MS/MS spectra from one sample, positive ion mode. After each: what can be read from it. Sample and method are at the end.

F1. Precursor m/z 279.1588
	66.9178   22
	149.0227   100 = C8H5O3+
	163.0746   25 = C10H11O2+
	167.0332   53 = C8H7O4+
	173.0594   29
	187.0750   31
	191.1054   34 = C12H15O2+ (C4H8O2 lost)
	201.0900   23 = C13H13O2+ (C3H10O2 lost)
	205.0845   42 = C12H13O3+ (C4H10O lost)
	205.1205   26 = C13H17O2+ (C3H6O2 lost)
	215.1045   35
	219.1011   51 = C13H15O3+ (C3H8O lost)
	219.1371   28 = C14H19O2+ (C2H4O2 lost)
	233.0796   36
	233.1153   48 = C14H17O3+ (C2H6O lost)
	261.1113   45
	261.1483   43 = C16H21O3+ (H2O lost)
	279.1575   49 = C16H23O4+ precursor
ID: Likely formula C16H22O4 ([M+H]+, ion C16H23O4+). (p = 0.74). It comes off at 3 s.
Possible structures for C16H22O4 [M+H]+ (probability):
  Octyl hydrogen phthalate, CCCCCCCCOC(=O)c1ccccc1C(=O)O: 0.04
  MEHP, CCCCC(CC)COC(=O)c1ccccc1C(=O)O: 0.03
  Diisobutyl phthalate, CC(C)COC(=O)c1ccccc1C(=O)OCC(C)C: 0.03
  other: 0.90

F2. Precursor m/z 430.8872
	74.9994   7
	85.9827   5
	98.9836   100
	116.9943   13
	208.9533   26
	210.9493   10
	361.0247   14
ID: Likely inorganic or metal-containing ion. (p = 0.80). It comes off at 7 s.

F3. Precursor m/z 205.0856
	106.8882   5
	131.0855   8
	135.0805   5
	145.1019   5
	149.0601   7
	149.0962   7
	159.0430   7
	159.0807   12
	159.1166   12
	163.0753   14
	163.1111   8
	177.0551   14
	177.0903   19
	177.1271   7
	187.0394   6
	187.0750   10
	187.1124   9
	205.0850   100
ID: Ion formula C12H13O3+; adduct and structure open. This scan alone may not settle the call. It comes off at 11 s.

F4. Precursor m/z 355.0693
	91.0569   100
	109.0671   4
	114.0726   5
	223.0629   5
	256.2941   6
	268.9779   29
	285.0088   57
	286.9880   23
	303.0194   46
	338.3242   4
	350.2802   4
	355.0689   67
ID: Likely siloxane background ion. This scan alone may not settle the call. (p = 0.93). It comes off at 21 s.

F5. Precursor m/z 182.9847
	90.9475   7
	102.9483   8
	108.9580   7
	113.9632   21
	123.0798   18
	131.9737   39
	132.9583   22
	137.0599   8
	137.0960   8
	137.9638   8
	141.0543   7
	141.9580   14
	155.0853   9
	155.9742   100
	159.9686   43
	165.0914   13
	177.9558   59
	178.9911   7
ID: Likely inorganic or metal-containing ion. (p = 0.80). It comes off at 34 s.

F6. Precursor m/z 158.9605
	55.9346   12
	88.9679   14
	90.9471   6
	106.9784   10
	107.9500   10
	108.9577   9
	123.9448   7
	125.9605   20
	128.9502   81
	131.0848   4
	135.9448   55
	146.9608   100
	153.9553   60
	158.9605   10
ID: Likely inorganic or metal-containing ion. (p = 0.80). It comes off at 35 s.

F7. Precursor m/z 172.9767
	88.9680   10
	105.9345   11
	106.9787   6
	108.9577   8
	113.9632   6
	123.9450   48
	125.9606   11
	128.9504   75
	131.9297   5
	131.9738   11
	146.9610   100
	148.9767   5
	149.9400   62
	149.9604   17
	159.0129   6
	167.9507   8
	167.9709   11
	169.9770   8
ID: Likely inorganic or metal-containing ion. (p = 0.80). It comes off at 45 s.

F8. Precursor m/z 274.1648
	96.0805   11 = C6H10N+
	97.0648   5 = C6H9O+
	100.0755   9 = C5H10NO+
	101.0597   7 = C5H9O2+
	114.0547   5 = C5H8NO2+
	114.0909   100 = C6H12NO+
	129.0542   17 = C6H9O3+
	129.0905   13 = C7H13O2+
	146.1173   8 = C7H16NO2+
	182.1173   7 = C10H16NO2+ (C3H8O3 lost)
	192.1020   8 = C11H14NO2+ (C2H10O3 lost)
	206.1173   9 = C12H16NO2+ (CH8O3 lost)
	210.1121   31 = C11H16NO3+ (C2H8O2 lost)
	214.1446   4
	224.1274   23 = C12H18NO3+ (CH6O2 lost)
	228.1227   18 = C11H18NO4+ (C2H6O lost)
	242.1378   33 = C12H20NO4+ (CH4O lost)
	256.1553   10
ID: [M+H]+ of C13H23NO5; a weak lead is 6-[(6-methoxy-6-oxohexyl)amino]-6-oxohexanoic acid, COC(=O)CCCCCNC(=O)CCCCC(=O)O or something close to it. Likely class: Fatty Acyls. (p = 0.51). It comes off at 52 s.
Possible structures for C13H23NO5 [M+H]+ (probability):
  6-[(6-methoxy-6-oxohexyl)amino]-6-oxohexanoic acid, COC(=O)CCCCCNC(=O)CCCCC(=O)O: 0.17
  O=C(O)CCCCCNC(=O)CCCCCC(=O)O (in silico): 0.04
  other: 0.79

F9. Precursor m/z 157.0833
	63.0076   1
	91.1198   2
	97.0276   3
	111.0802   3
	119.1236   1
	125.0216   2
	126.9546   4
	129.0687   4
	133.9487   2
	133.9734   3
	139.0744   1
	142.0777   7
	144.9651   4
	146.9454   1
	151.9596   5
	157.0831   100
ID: No confident match or formula. It comes off at 53 s.

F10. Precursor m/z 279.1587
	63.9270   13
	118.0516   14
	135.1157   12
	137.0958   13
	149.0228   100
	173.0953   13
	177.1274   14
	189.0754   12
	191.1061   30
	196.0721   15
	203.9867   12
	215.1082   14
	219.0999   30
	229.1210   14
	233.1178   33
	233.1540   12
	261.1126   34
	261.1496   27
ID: Likely formula C16H22O4 ([M+H]+, ion C16H23O4+). It comes off at 56 s.

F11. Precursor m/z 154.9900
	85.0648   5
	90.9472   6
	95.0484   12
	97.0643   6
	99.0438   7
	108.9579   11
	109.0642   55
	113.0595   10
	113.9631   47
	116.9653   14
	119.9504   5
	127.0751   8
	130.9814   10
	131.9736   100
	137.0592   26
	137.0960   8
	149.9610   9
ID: Likely inorganic or metal-containing ion. (p = 0.80). It comes off at 59 s.

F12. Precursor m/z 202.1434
	114.0908   100 = C6H12NO+ (C4H8O2 lost)
	146.1165   14 = C7H16NO2+ (C3H4O lost)
	152.0514   5
	170.1157   6
	179.1476   4
ID: Likely formula C10H19NO3 ([M+H]+, ion C10H20NO3+). This scan alone may not settle the call. (p = 0.81). It comes off at 61 s.

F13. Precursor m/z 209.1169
	96.0802   18
	113.0595   6 = C6H9O2+ (C6H8O lost)
	135.0802   13 = C9H11O+ (C3H6O2 lost)
	135.1163   9 = C10H15+ (C2H2O3 lost)
	149.0592   11 = C9H9O2+ (C3H8O lost)
	149.0960   13 = C10H13O+ (C2H4O2 lost)
	151.0750   11 = C9H11O2+ (C3H6O lost)
	163.0749   7 = C10H11O2+ (C2H6O lost)
	163.1110   20 = C11H15O+ (CH2O2 lost)
	167.1063   4 = C10H15O2+ (C2H2O lost)
	181.0965   22
	185.9686   9
	191.0704   6
	191.1066   16 = C12H15O2+ (H2O lost)
	191.1436   7
	192.9094   4
	203.9380   10
	209.1167   100 = C12H17O3+ precursor
ID: Ion formula C12H17O3+; adduct and structure open. (p = 0.98). It comes off at 74 s.

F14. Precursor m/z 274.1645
	96.0805   13 = C6H10N+
	100.0752   6 = C5H10NO+
	101.0596   6 = C5H9O2+
	114.0548   6 = C5H8NO2+
	114.0908   100 = C6H12NO+
	129.0544   11 = C6H9O3+
	129.0906   9 = C7H13O2+
	146.1166   8 = C7H16NO2+
	182.1173   6 = C10H16NO2+ (C3H8O3 lost)
	192.1017   8 = C11H14NO2+ (C2H10O3 lost)
	206.1165   11 = C12H16NO2+ (CH8O3 lost)
	210.1113   28 = C11H16NO3+ (C2H8O2 lost)
	214.1434   6 = C11H20NO3+ (C2H4O2 lost)
	224.1275   22 = C12H18NO3+ (CH6O2 lost)
	228.1225   14 = C11H18NO4+ (C2H6O lost)
	228.1588   6 = C12H22NO3+ (CH2O2 lost)
	242.1374   27 = C12H20NO4+ (CH4O lost)
	256.1546   11
ID: [M+H]+ of C13H23NO5; a weak lead is 6-[(6-methoxy-6-oxohexyl)amino]-6-oxohexanoic acid, COC(=O)CCCCCNC(=O)CCCCC(=O)O or something close to it. (p = 0.51). It comes off at 77 s.
Possible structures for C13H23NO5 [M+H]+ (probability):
  6-[(6-methoxy-6-oxohexyl)amino]-6-oxohexanoic acid, COC(=O)CCCCCNC(=O)CCCCC(=O)O: 0.17
  O=C(O)CCCCCNC(=O)CCCCCC(=O)O (in silico): 0.04
  other: 0.79

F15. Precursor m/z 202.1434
	71.9209   4
	114.0907   100 = C6H12NO+ (C4H8O2 lost)
	146.1171   13 = C7H16NO2+ (C3H4O lost)
	170.1171   6 = C9H16NO2+ (CH4O lost)
	178.9739   4
ID: Likely formula C10H19NO3 ([M+H]+, ion C10H20NO3+). (p = 0.85). It comes off at 85 s.
Possible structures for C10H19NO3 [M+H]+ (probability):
  methyl 6-(propanoylamino)hexanoate, CCC(=O)NCCCCCC(=O)OC: 0.12
  other: 0.88

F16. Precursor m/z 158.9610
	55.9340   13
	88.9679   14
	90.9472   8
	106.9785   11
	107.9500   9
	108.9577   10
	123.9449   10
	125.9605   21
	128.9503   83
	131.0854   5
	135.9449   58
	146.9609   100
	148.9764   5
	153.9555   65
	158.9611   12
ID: Likely inorganic or metal-containing ion. (p = 0.80). It comes off at 86 s.

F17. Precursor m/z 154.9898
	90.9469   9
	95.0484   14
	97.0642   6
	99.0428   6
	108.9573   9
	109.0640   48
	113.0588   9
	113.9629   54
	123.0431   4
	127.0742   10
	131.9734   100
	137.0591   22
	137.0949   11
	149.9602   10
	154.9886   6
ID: Likely inorganic or metal-containing ion. (p = 0.80). It comes off at 105 s.

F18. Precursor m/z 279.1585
	50.0540   13
	57.0513   11
	137.0950   24 = C9H13O+
	149.0225   97 = C8H5O3+
	158.8537   13
	166.9506   12
	191.1045   22
	201.0903   21 = C13H13O2+ (C3H10O2 lost)
	215.1067   14
	219.0988   22
	219.1375   19 = C14H19O2+ (C2H4O2 lost)
	221.1148   13
	233.1153   26 = C14H17O3+ (C2H6O lost)
	233.1513   15
	243.1370   15 = C16H19O2+ (2 H2O lost)
	261.1086   21
	279.1559   100 = C16H23O4+ precursor
ID: Likely formula C16H22O4 ([M+H]+, ion C16H23O4+). (p = 0.87). It comes off at 108 s.

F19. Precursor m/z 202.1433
	114.0907   100 = C6H12NO+ (C4H8O2 lost)
	146.1174   15 = C7H16NO2+ (C3H4O lost)
	152.0197   4
	170.1165   7 = C9H16NO2+ (CH4O lost)
ID: Likely formula C10H19NO3 ([M+H]+, ion C10H20NO3+). This scan alone may not settle the call. (p = 0.81). It comes off at 130 s.

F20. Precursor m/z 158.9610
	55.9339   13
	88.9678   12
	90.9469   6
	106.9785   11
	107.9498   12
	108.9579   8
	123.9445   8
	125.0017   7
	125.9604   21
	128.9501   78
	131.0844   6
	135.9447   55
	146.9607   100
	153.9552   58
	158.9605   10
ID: Likely inorganic or metal-containing ion. (p = 0.80). It comes off at 134 s.

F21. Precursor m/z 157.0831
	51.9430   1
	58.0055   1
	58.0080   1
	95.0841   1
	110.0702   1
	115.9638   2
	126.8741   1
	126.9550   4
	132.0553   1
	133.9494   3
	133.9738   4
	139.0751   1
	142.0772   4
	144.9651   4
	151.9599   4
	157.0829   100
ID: Fragments with one fitting formula: 110.0702 C5H8N3+. It comes off at 138 s.

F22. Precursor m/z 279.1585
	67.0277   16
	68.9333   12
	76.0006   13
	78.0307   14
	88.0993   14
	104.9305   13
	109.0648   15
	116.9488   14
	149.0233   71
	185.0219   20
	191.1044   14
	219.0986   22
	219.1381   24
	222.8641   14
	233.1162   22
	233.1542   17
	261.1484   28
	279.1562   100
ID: Likely formula C16H22O4 ([M+H]+, ion C16H23O4+). It comes off at 148 s.

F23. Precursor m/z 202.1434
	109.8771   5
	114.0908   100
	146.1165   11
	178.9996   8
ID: Candidate ion formulas, none certain: C10H20NO3+ 0.51. If right, neutral C10H19NO3, [M+H]+. If C10H20NO3+: fragment formulas: 146.1165 C7H16NO2+, 114.0908 C6H12NO+. It comes off at 151 s.

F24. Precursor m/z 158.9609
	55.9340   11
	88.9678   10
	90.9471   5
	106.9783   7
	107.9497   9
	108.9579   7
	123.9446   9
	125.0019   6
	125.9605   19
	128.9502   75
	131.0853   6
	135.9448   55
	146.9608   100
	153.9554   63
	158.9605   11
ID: Likely inorganic or metal-containing ion. (p = 0.80). It comes off at 157 s.

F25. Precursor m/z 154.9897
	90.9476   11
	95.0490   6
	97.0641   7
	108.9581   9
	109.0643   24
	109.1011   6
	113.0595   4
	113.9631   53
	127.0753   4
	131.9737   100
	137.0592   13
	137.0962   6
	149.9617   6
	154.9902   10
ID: Likely inorganic or metal-containing ion. (p = 0.80). It comes off at 174 s.

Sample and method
Mass spectrometer: Q Exactive
Run type: blank
Study: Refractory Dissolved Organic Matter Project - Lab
Tags: dissolved organic matter
